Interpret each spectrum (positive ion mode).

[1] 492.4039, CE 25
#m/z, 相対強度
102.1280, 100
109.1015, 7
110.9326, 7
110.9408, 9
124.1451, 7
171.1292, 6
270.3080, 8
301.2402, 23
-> Tentative composition C30H54NO4+. A better scan would help confirm this. Retention 19.7 min.

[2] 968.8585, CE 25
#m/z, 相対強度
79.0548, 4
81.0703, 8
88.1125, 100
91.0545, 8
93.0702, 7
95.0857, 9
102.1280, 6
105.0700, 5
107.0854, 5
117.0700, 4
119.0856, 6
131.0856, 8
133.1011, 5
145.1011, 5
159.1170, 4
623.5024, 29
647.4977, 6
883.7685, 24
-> Tentative composition C60H115NNaO6+. This ion alone may not settle the call. Retention 19.6 min.

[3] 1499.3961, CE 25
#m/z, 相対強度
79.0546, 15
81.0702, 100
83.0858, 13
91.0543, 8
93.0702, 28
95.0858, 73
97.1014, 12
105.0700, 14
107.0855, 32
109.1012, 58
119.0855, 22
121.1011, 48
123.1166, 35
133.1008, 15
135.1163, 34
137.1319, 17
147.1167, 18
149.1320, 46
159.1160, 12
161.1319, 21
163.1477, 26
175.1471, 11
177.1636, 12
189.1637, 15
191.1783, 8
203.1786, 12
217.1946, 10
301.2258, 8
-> Low-mass fragments fit 123.1166 C9H15+, 121.1011 C9H13+, 119.0855 C9H11+, 109.1012 C8H13+, 107.0855 C8H11+, 95.0858 C7H11+, 93.0702 C7H9+, 81.0702 C6H9+. Retention 19.2 min.

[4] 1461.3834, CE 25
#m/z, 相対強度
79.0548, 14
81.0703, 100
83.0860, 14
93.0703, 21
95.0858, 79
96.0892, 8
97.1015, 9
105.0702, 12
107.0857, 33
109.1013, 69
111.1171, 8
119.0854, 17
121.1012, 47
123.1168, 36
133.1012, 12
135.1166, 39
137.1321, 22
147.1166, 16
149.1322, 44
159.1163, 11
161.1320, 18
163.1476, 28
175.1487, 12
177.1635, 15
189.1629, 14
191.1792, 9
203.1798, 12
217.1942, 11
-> Low-mass fragments fit 149.1322 C11H17+, 135.1166 C10H15+, 123.1168 C9H15+, 121.1012 C9H13+, 109.1013 C8H13+, 107.0857 C8H11+, 95.0858 C7H11+, 81.0703 C6H9+. Retention 19.3 min.

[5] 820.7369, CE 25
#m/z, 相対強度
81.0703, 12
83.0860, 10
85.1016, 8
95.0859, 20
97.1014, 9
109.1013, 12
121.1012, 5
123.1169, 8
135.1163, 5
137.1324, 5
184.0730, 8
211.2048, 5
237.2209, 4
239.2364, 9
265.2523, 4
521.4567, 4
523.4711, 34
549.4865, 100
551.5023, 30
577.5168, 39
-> Main product ions: 551.5023 C35H67O4+, 523.4711 C33H63O4+. The ion is C51H98NO6+. Retention 19.5 min.

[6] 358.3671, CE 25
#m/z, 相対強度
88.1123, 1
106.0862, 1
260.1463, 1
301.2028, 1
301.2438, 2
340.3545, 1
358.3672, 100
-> The ion is C22H48NO2+. A better scan would help confirm this. Retention 19.4 min.

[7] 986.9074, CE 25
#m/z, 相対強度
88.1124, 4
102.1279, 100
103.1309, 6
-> Tentative composition C63H120NO6+. A better scan would help confirm this. Retention 19.7 min.

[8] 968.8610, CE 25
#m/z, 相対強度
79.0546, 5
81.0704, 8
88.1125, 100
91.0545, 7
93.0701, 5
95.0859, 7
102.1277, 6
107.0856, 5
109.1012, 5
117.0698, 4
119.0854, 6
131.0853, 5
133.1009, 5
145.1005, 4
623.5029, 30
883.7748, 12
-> Low-mass fragments fit 131.0853 C10H11+, 119.0854 C9H11+, 109.1012 C8H13+, 102.1277 C6H16N+, 95.0859 C7H11+, 91.0545 C7H7+, 88.1125 C5H14N+, 81.0704 C6H9+. Retention 19.2 min.

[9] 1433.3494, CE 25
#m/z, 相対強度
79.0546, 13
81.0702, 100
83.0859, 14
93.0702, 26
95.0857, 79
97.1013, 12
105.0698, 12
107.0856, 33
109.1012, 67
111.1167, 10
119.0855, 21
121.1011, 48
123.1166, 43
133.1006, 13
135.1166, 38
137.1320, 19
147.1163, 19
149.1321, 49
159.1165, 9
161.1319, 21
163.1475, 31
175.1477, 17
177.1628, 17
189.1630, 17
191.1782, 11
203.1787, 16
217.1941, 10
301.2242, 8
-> Low-mass fragments fit 149.1321 C11H17+, 135.1166 C10H15+, 123.1166 C9H15+, 121.1011 C9H13+, 109.1012 C8H13+, 107.0856 C8H11+, 95.0857 C7H11+, 81.0702 C6H9+. Retention 19.2 min.

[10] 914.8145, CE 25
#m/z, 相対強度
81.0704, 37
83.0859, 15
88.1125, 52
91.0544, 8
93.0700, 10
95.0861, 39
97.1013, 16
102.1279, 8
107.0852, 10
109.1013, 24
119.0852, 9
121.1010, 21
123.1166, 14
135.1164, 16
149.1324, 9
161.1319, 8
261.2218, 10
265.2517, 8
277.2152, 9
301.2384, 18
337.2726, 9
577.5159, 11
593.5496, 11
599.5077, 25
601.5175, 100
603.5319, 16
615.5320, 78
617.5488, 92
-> The ion is C58H108NO6+. Retention 19.6 min.

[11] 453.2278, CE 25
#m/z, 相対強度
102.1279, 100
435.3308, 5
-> Low-mass fragments fit 102.1279 C6H16N+. Formula candidates: C28H29N4O2+ 0.51. Top candidate: [M+H]+ of C28H28N4O2. Retention 19.6 min.

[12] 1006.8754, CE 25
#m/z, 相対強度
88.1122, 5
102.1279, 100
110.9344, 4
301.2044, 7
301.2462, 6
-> Tentative composition C63H117NNaO6+. This ion alone may not settle the call. Retention 19.7 min.

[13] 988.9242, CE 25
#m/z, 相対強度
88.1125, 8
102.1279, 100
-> Tentative composition C63H122NO6+. Retention 19.2 min.

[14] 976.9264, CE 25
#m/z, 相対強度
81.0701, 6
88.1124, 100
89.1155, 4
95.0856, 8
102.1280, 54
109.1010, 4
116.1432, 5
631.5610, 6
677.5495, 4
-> Tentative composition C62H122NO6+. The call may need more than this one scan. Retention 19.3 min.

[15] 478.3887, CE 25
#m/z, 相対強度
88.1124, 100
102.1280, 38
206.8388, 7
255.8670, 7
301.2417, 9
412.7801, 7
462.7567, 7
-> Low-mass fragments fit 102.1280 C6H16N+, 88.1124 C5H14N+. Retention 19.6 min.

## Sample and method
Mass spectrometer: Thermo Q Exactive Plus Orbitrap
Run type: pooled QC
Method: positive mode, reversed phase C18
Sample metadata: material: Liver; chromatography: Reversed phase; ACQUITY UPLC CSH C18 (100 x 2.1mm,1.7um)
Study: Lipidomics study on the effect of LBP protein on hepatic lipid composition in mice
